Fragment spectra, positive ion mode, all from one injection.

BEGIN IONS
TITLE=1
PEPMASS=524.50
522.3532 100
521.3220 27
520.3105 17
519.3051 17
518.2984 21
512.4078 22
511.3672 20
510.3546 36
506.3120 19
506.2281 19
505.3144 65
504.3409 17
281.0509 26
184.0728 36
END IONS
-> Reads as siloxane background ion. This scan alone may not settle the call. Estimated probability 0.93. Retention 18.3 min.

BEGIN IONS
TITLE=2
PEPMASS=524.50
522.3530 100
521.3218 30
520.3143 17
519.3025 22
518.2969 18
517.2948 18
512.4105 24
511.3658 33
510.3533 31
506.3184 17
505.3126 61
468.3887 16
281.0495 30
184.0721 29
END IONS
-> Reads as siloxane background ion. This scan alone may not settle the call. Estimated probability 0.93. Retention 18.3 min.

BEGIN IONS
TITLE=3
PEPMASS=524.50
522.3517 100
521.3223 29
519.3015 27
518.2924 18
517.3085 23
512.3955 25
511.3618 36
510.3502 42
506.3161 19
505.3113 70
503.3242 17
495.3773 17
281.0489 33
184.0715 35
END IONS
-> Reads as siloxane background ion. This scan alone may not settle the call. Estimated probability 0.93. Retention 18.3 min.

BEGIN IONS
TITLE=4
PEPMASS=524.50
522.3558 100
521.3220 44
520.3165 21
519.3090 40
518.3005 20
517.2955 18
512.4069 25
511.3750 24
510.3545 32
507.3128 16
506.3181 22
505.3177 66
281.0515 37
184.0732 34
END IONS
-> Reads as siloxane background ion. This scan alone may not settle the call. Estimated probability 0.93. Retention 18.4 min.

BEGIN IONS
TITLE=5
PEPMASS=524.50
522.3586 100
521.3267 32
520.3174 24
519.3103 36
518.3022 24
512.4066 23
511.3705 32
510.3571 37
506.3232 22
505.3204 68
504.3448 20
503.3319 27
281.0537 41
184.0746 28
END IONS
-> Reads as siloxane background ion. This scan alone may not settle the call. Estimated probability 0.93. Retention 18.4 min.

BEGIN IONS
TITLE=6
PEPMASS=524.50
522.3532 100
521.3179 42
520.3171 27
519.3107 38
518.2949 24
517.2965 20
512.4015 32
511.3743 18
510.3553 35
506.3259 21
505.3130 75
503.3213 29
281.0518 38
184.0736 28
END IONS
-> Reads as siloxane background ion. This scan alone may not settle the call. Estimated probability 0.93. Retention 18.4 min.

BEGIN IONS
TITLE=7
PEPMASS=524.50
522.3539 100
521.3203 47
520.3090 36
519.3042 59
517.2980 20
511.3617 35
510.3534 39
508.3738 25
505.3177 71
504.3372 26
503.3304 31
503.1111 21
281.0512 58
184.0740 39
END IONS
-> Reads as siloxane background ion. This scan alone may not settle the call. Estimated probability 0.93. Retention 18.4 min.

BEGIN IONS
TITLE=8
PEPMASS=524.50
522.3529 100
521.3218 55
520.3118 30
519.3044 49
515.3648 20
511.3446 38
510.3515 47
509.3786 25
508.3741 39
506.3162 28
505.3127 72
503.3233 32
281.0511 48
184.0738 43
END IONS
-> Reads as siloxane background ion. This scan alone may not settle the call. Estimated probability 0.93. Retention 18.4 min.

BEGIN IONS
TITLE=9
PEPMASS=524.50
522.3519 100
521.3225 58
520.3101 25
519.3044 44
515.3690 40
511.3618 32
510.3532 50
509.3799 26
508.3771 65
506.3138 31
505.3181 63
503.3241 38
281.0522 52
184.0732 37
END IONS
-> Reads as siloxane background ion. This scan alone may not settle the call. Estimated probability 0.93. Retention 18.4 min.

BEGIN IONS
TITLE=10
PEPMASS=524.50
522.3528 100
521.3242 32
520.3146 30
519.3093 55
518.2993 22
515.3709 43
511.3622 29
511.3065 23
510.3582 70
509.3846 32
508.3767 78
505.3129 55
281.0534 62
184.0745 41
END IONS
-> Reads as siloxane background ion. This scan alone may not settle the call. Estimated probability 0.93. Retention 18.4 min.

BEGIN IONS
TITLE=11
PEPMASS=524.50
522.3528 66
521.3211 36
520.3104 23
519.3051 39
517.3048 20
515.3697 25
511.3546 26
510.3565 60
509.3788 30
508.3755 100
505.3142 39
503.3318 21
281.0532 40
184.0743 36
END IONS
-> Reads as siloxane background ion. This scan alone may not settle the call. Estimated probability 0.93. Retention 18.4 min.

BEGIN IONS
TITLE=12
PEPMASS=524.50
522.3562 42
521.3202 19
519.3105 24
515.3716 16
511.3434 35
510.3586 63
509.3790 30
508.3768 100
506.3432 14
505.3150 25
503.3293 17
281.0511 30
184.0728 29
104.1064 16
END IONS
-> Reads as siloxane background ion. This scan alone may not settle the call. Estimated probability 0.93. Retention 18.5 min.

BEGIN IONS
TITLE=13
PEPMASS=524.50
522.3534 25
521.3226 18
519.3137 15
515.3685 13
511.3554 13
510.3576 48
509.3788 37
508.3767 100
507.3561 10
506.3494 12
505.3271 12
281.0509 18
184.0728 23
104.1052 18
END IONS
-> Reads as siloxane background ion. This scan alone may not settle the call. Estimated probability 0.93. Retention 18.5 min.

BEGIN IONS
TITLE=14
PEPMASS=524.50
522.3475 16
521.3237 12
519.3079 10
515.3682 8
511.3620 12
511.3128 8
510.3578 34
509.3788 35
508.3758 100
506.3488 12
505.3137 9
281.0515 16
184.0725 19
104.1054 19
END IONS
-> Reads as siloxane background ion. This scan alone may not settle the call. Estimated probability 0.93. Retention 18.5 min.

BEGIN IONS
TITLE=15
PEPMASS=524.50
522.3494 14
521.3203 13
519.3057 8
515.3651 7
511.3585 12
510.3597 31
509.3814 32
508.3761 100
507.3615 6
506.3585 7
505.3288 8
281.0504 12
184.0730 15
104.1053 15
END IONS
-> Reads as siloxane background ion. This scan alone may not settle the call. Estimated probability 0.93. Retention 18.5 min.

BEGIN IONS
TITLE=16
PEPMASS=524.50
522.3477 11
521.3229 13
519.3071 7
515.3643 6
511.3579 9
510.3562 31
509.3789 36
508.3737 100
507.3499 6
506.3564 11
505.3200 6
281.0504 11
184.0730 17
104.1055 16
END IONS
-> Reads as siloxane background ion. This scan alone may not settle the call. Estimated probability 0.93. Retention 18.5 min.

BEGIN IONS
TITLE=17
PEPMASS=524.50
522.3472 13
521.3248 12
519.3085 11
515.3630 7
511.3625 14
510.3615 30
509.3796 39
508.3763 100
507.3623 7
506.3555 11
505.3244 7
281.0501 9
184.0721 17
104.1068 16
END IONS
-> Reads as siloxane background ion. This scan alone may not settle the call. Estimated probability 0.93. Retention 18.5 min.

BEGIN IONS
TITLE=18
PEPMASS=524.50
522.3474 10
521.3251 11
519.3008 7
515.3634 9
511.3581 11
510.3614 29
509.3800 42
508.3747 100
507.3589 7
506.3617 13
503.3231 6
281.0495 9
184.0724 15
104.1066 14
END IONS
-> Reads as siloxane background ion. This scan alone may not settle the call. Estimated probability 0.93. Retention 18.5 min.

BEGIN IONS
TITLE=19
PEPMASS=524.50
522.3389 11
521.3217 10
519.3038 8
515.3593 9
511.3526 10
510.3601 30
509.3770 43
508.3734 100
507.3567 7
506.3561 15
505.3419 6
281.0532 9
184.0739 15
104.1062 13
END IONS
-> Reads as siloxane background ion. This scan alone may not settle the call. Estimated probability 0.93. Retention 18.5 min.

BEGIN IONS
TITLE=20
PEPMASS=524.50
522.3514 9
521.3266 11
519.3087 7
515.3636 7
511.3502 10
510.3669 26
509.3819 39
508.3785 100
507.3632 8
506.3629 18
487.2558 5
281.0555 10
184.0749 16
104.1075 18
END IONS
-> Reads as siloxane background ion. This scan alone may not settle the call. Estimated probability 0.93. Retention 18.5 min.

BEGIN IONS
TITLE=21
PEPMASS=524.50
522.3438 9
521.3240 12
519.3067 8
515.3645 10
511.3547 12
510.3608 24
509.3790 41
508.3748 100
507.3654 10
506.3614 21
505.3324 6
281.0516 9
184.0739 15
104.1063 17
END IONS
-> Reads as siloxane background ion. This scan alone may not settle the call. Estimated probability 0.93. Retention 18.6 min.

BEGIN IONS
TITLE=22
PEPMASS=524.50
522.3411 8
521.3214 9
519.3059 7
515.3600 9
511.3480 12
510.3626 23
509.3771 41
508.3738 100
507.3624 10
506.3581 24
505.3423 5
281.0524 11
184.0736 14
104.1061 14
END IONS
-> Reads as siloxane background ion. This scan alone may not settle the call. Estimated probability 0.93. Retention 18.6 min.

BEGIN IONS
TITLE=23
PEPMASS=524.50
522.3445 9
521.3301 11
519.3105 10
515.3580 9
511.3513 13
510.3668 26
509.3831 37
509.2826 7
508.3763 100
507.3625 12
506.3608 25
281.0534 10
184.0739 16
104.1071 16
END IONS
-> Reads as siloxane background ion. This scan alone may not settle the call. Estimated probability 0.93. Retention 18.6 min.

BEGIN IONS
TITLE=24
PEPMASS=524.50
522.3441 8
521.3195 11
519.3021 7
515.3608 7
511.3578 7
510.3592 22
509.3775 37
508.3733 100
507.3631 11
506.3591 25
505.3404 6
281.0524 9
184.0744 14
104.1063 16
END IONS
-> Reads as siloxane background ion. This scan alone may not settle the call. Estimated probability 0.93. Retention 18.6 min.

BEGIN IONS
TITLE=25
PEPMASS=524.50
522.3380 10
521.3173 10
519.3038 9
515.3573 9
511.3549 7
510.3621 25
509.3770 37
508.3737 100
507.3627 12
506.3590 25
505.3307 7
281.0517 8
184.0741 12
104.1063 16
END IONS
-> Reads as siloxane background ion. This scan alone may not settle the call. Estimated probability 0.93. Retention 18.6 min.

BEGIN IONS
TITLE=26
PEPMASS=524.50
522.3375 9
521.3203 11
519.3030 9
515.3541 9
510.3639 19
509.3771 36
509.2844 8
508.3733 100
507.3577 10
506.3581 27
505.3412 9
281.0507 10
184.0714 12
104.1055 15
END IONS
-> Reads as siloxane background ion. This scan alone may not settle the call. Estimated probability 0.93. Retention 18.6 min.

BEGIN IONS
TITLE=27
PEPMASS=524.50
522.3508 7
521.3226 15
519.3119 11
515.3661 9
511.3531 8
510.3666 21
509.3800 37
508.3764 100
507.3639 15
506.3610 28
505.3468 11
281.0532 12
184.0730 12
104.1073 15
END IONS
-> Reads as siloxane background ion. This scan alone may not settle the call. Estimated probability 0.93. Retention 18.6 min.

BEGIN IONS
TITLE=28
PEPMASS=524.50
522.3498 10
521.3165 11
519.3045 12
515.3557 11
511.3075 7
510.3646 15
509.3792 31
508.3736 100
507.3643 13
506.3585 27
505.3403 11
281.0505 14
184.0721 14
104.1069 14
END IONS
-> Reads as siloxane background ion. This scan alone may not settle the call. Estimated probability 0.93. Retention 18.6 min.

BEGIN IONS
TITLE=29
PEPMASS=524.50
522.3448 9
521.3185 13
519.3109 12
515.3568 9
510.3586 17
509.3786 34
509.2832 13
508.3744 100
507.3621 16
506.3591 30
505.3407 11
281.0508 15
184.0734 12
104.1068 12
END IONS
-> Reads as siloxane background ion. This scan alone may not settle the call. Estimated probability 0.93. Retention 18.6 min.

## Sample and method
Organism: Homo sapiens
Instrument: TripleTOF 5600+
Material: serum
Clinical group: NASH with hepatocellular carcinoma
Method: SWATH positive mode
Dataset: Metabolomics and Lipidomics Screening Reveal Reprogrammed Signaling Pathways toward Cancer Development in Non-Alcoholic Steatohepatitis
